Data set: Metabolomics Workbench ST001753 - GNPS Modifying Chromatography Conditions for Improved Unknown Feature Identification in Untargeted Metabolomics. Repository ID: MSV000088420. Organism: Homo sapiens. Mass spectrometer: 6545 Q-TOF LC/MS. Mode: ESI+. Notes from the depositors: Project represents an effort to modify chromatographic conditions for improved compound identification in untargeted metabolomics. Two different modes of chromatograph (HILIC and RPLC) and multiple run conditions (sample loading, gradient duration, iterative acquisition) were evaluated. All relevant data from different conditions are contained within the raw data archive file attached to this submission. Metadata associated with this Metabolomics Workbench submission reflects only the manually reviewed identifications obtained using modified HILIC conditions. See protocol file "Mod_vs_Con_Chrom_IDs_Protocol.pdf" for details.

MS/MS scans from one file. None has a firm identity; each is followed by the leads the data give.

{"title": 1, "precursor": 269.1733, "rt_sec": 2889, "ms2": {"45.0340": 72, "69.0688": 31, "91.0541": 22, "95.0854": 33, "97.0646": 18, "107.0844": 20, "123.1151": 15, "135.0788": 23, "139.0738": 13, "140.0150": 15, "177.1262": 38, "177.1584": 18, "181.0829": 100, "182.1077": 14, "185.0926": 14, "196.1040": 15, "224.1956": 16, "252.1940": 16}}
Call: Tentative composition C15H25O4+.

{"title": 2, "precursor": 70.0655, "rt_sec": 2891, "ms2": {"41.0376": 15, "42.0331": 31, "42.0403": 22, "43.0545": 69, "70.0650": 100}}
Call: Likely formula C4H7N ([M+H]+, ion C4H8N+).
Peak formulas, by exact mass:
41.0376: C3H5+ loss of CH3N
42.0331: C2H4N+ loss of C2H4
43.0545: C3H7+ loss of HCN
70.0650: C4H8N+ (precursor)
Chance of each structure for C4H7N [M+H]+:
Butyronitrile, CCCC#N (34%)
1-Pyrroline, C1=NCCC1 (4%)
none of these (62%)

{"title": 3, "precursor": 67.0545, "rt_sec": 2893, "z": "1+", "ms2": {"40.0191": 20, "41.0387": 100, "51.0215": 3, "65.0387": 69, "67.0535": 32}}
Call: Tentative composition C5H7+.
Peak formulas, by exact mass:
41.0387: C3H5+ loss of C2H2
67.0535: C5H7+ (precursor)
